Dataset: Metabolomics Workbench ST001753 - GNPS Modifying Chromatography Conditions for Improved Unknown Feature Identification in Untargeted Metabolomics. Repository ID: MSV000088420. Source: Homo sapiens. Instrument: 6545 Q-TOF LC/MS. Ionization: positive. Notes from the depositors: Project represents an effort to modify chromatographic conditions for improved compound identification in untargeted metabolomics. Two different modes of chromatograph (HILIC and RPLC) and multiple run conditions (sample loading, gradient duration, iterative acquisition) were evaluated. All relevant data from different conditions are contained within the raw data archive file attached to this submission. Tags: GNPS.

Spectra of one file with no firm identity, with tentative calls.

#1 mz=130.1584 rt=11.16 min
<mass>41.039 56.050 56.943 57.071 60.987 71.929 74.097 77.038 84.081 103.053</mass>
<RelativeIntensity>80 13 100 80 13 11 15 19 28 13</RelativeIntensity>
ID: By mass alone: 74.097 C4H12N+, 57.071 C4H9+. No formula scored well. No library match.

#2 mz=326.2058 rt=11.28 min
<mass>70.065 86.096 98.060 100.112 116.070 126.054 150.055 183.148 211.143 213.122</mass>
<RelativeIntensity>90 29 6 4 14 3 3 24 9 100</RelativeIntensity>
<label>"C4H8N+" "C5H12N+" "C5H8NO+" "" "C5H10NO2+" "" "" "C10H19N2O+" "C11H19N2O2+" "C10H17N2O3+"</label>
ID: Tentatively Ile-Pro-Pro, CCC(C)C(N)C(=O)N1CCCC1C(=O)N1CCCC1C(=O)O or a related isomer (C16H27N3O4, [M+H]+). Likely class: Polypeptides. Confidence 0.56.
Possible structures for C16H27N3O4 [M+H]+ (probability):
  Ile-Pro-Pro, CCC(C)C(N)C(=O)N1CCCC1C(=O)N1CCCC1C(=O)O: 0.56
  Leu-Pro-Pro, CC(C)CC(N)C(=O)N1CCCC1C(=O)N1CCCC1C(=O)O: 0.13
  something else: 0.31

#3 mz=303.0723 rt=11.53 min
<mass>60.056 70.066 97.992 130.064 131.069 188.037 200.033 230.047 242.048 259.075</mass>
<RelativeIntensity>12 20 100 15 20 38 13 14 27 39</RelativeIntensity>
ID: By mass alone: 70.066 C4H8N+. Often a marker: 70.066 (proline immonium); isomers are possible. No formula scored well. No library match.

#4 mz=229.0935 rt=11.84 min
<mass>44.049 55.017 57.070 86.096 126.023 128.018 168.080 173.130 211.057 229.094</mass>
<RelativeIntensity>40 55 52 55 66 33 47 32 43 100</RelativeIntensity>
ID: By mass alone: 86.096 C5H12N+, 57.070 C4H9+, 55.017 C3H3O+, 44.049 C2H6N+. Often a marker: 86.096 (leucine or isoleucine immonium); isomers are possible. No formula scored well. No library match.

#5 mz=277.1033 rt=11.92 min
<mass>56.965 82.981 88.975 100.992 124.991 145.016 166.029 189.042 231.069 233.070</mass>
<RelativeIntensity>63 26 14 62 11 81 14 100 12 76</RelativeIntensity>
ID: No formula scored well. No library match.

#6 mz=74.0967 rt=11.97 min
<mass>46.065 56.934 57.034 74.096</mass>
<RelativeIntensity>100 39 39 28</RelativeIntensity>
<label>"C2H8N+" "" "" "precursor"</label>
ID: Composition C4H12N+; not identified further. Likely class: Organonitrogen compounds. Confidence 0.92.

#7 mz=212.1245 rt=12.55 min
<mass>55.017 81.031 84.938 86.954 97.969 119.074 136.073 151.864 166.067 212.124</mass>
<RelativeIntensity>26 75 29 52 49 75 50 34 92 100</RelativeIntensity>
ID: No formula scored well. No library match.

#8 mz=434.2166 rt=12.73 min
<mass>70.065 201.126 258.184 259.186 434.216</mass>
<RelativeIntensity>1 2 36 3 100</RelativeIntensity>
<label>"" "C14H17O+" "C17H24NO+" "" "precursor"</label>
ID: Tentatively dextrorphan O-glucuronide, CN1CCC23CCCCC2C1Cc1ccc(OC2OC(C(=O)O)C(O)C(O)C2O)cc13 or a related isomer (C23H31NO7, [M+H]+). Confidence 0.68.
Possible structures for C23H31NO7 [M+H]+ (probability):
  dextrorphan O-glucuronide, CN1CCC23CCCCC2C1Cc1ccc(OC2OC(C(=O)O)C(O)C(O)C2O)cc13: 0.68
  C[N+]1(C2OC(C(=O)[O-])C(O)C(O)C2O)CCC23CCCCC2C1Cc1ccc(O)cc13 (in silico): 0.03
  something else: 0.29

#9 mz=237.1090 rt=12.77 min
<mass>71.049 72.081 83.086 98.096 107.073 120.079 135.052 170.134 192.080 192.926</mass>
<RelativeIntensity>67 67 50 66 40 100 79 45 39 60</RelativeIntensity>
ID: By mass alone: 98.096 C6H12N+, 83.086 C6H11+, 72.081 C4H10N+. No formula scored well. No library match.

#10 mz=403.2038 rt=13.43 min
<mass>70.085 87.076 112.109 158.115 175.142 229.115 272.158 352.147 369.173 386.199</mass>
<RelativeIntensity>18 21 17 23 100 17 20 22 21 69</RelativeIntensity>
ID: Likely formula C14H26N8O6 ([M+H]+, ion C14H27N8O6+). Likely class: Polypeptides. This scan alone may not settle the call. Confidence 0.86.
Possible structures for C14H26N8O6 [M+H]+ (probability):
  Asn-Asn-Arg, NC(=O)CC(N)C(=O)NC(CC(N)=O)C(=O)NC(CCCN=C(N)N)C(=O)O: 0.47
  something else: 0.53

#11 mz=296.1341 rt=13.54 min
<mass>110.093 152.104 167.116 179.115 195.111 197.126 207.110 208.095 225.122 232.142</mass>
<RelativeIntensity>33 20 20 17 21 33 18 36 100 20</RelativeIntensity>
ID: No formula scored well. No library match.

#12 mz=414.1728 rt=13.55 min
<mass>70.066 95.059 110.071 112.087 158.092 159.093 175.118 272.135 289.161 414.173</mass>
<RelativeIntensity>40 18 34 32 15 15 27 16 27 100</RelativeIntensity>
<label>"C4H8N+" "C5H7N2+" "C5H8N3+" "C5H10N3+" "C6H12N3O2+" "" "C6H15N4O2+" "C10H18N5O4+" "C10H21N6O4+" "precursor"</label>
ID: Best ion formula, uncertain: C15H24N7O7+. Confidence 0.54.

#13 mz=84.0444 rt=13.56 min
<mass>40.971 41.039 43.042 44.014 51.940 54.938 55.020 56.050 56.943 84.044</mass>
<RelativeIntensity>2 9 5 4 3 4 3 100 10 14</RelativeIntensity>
<label>"" "C3H5+" "" "" "" "" "" "C3H6N+" "" "precursor"</label>
ID: Likely formula C4H5NO ([M+H]+, ion C4H6NO+). Confidence 0.75.
Possible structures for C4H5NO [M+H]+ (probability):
  1H-pyrrol-2-ol, Oc1ccc[nH]1: 0.07
  3-methylideneazetidin-2-one, C=C1CNC1=O: 0.05
  allyl isocyanate, C=CCN=C=O: 0.04
  something else: 0.84

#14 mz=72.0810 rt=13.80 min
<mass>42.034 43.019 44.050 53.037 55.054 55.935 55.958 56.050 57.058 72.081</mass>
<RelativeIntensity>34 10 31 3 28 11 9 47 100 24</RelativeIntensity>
<label>"C2H4N+" "" "C2H6N+" "" "C4H7+" "" "" "C3H6N+" "" "precursor"</label>
ID: Composition C4H10N+; not identified further. May be an in-source fragment. Confidence 0.97.

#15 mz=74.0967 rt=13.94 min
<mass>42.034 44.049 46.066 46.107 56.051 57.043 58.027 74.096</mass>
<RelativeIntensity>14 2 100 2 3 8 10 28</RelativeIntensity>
<label>"" "" "C2H8N+" "" "" "" "" "precursor"</label>
ID: Composition C4H12N+; not identified further. Likely class: Organonitrogen compounds. Confidence 1.00.

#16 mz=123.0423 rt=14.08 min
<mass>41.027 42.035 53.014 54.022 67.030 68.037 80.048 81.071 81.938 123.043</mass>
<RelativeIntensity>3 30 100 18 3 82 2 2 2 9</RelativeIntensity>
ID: By mass alone: 53.014 C2HN2+, 42.035 C2H4N+. No formula scored well. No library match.

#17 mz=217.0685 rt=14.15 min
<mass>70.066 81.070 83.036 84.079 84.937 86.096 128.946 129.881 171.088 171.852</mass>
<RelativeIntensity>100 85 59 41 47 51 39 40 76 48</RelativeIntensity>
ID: By mass alone: 70.066 C4H8N+. Often a marker: 70.066 (proline immonium); isomers are possible. No formula scored well. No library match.

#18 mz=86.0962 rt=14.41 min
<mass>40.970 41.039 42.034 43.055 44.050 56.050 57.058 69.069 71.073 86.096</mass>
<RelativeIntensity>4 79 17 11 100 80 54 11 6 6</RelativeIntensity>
<label>"" "C3H5+" "C2H4N+" "C3H7+" "C2H6N+" "C3H6N+" "" "C5H9+" "" "precursor"</label>
ID: Likely formula C5H11N ([M+H]+, ion C5H12N+). Confidence 0.85.
Possible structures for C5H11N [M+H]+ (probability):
  1-propylaziridine, CCCN1CC1: 0.05
  3-methylbutan-1-imine, CC(C)CC=N: 0.05
  pentan-2-imine, CCCC(C)=N: 0.04
  something else: 0.86

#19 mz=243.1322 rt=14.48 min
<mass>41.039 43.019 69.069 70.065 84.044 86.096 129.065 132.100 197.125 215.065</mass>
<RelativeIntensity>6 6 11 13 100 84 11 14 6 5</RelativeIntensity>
<label>"C3H5+" "C2H3O+" "C5H9+" "C4H8N+" "C4H6NO+" "C5H12N+" "C5H9N2O2+" "" "" ""</label>
ID: Likely formula C11H18N2O4 ([M+H]+, ion C11H19N2O4+). Likely class: Carboxylic acids and derivatives. Confidence 0.81.
Possible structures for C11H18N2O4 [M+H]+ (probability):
  Pyroglutamylleucine, CC(C)CC(NC(=O)C1CCC(=O)N1)C(=O)O: 0.26
  something else: 0.74

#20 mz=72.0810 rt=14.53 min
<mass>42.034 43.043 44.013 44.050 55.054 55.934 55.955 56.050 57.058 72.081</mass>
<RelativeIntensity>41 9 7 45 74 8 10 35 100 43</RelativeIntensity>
<label>"C2H4N+" "" "" "C2H6N+" "C4H7+" "" "" "C3H6N+" "" "precursor"</label>
ID: Likely formula C4H9N ([M+H]+, ion C4H10N+). Confidence 0.97.

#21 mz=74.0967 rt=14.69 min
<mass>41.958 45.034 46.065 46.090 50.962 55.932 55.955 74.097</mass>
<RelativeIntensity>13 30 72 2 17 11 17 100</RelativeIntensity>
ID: Best ion formula, uncertain: C4H12N+.

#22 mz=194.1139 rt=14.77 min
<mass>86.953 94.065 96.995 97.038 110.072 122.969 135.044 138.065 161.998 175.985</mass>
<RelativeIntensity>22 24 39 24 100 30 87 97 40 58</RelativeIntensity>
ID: No formula scored well. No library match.

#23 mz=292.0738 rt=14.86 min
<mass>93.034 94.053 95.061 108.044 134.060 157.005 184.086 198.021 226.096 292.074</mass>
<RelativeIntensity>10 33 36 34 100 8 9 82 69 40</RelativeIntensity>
<label>"C6H5O+" "" "C5H7N2+ (*Nc1ccccn1)" "C6H6NO+" "C8H8NO+ (*c1ccc(NC(C)=O)cc1)" "C5H5N2O2S+ (*S(=O)(=O)Nc1ccccn1)" "C11H10N3+" "C8H8NO3S+ (*S(=O)(=O)c1ccc(NC(C)=O)cc1)" "C13H12N3O+" "precursor"</label>
ID: Likely CC(=O)Nc1ccc(S(=O)(=O)Nc2ccccn2)cc1 (C13H13N3O3S, [M+H]+). Confidence 0.82.
Possible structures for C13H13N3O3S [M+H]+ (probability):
  CC(=O)Nc1ccc(S(=O)(=O)Nc2ccccn2)cc1: 0.82
  something else: 0.18

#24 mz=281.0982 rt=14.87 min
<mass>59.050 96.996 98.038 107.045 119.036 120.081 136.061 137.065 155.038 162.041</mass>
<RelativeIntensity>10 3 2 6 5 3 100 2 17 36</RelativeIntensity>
<label>"C3H7O+" "" "" "C2H7N2O3+" "" "" "" "" "" "C6H4N5O+"</label>
ID: [M+H]+ of C10H12N6O4; best candidate, uncertain: 3-hydroxy-2-(7H-purin-6-ylcarbamoylamino)butanoic acid, CC(O)C(NC(=O)Nc1ncnc2nc[nH]c12)C(=O)O. Confidence 0.63.
Possible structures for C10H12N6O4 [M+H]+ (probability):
  3-hydroxy-2-(7H-purin-6-ylcarbamoylamino)butanoic acid, CC(O)C(NC(=O)Nc1ncnc2nc[nH]c12)C(=O)O: 0.63
  something else: 0.37

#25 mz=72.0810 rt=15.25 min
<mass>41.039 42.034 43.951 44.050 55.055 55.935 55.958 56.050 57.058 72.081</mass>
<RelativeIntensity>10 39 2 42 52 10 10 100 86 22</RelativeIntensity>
<label>"C3H5+" "C2H4N+" "" "C2H6N+" "C4H7+" "" "" "C3H6N+" "" "precursor"</label>
ID: Likely formula C4H9N ([M+H]+, ion C4H10N+). Confidence 0.97.

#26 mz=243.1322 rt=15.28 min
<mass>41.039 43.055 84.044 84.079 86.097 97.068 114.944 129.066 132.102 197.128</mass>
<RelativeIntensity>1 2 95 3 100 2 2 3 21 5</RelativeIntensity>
<label>"" "" "C4H6NO+" "" "C5H12N+" "" "" "" "C6H14NO2+" "C10H17N2O2+"</label>
ID: Likely formula C11H18N2O4 ([M+H]+, ion C11H19N2O4+). Likely class: Carboxylic acids and derivatives. Confidence 0.84.
Possible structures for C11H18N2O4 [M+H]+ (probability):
  Pyroglutamylleucine, CC(C)CC(NC(=O)C1CCC(=O)N1)C(=O)O: 0.26
  something else: 0.74

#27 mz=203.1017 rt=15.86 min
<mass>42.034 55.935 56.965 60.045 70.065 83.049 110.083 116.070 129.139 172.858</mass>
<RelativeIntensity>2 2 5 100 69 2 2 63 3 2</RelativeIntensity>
<label>"" "" "" "C2H6NO+" "C4H8N+" "" "" "C5H10NO2+" "" ""</label>
ID: [M+H]+ of C8H14N2O4; probably Ser-Pro, NC(CO)C(=O)N1CCCC1C(=O)O or a near isomer. Likely class: Carboxylic acids and derivatives. Confidence 0.71.
Possible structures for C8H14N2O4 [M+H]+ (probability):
  Ser-Pro, NC(CO)C(=O)N1CCCC1C(=O)O: 0.71
  something else: 0.29

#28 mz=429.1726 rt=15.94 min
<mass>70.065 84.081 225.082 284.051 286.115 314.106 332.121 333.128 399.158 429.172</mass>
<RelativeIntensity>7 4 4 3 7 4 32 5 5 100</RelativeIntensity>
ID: By mass alone: 84.081 C5H10N+, 70.065 C4H8N+. Often a marker: 70.065 (proline immonium); isomers are possible. No formula scored well. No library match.

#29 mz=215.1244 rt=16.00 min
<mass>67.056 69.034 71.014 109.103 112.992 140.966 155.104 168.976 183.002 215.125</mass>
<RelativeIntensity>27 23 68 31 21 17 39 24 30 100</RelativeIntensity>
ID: Neutral losses: C2H4O2 to 155.104. No formula scored well. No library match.

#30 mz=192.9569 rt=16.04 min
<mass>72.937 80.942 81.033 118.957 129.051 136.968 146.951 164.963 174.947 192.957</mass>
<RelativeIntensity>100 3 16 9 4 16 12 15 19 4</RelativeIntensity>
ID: Reads as inorganic or metal-containing ion. Confidence 0.80.

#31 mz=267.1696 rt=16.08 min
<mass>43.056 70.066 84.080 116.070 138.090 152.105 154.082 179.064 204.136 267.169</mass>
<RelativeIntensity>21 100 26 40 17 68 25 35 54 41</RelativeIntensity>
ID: By mass alone: 116.070 C5H10NO2+, 84.080 C5H10N+, 70.066 C4H8N+, 43.056 C3H7+. Often a marker: 84.080 (lysine or pipecolate immonium), 70.066 (proline immonium); isomers are possible. No formula scored well. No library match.

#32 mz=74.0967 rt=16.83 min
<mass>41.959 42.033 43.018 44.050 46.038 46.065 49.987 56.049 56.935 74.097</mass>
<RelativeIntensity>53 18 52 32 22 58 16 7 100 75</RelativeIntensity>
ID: Best ion formula, uncertain: C4H12N+. This spectrum alone may not be enough to confirm it. Much of the strong signal is not assigned to this ion.

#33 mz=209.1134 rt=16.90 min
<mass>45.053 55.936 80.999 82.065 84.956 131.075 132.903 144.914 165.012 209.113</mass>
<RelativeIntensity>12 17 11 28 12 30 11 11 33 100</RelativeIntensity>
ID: No formula scored well. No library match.

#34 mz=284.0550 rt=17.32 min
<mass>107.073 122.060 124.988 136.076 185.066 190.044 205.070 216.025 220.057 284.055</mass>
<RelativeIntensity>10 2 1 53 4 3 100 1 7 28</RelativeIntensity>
<label>"" "" "" "" "" "" "" "" "C9H9F3NO2+" "precursor"</label>
ID: [M+H]+ of C10H12F3NO3S; best candidate, uncertain: Cc1c(OCC(F)(F)F)ccnc1CS(C)(=O)=O. Likely class: Pyridines and derivatives. Confidence 0.56.
Possible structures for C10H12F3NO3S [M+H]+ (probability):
  Cc1c(OCC(F)(F)F)ccnc1CS(C)(=O)=O: 0.56
  Cc1c(OCC(F)(F)F)ccnc1CS(=O)CO: 0.08
  something else: 0.36
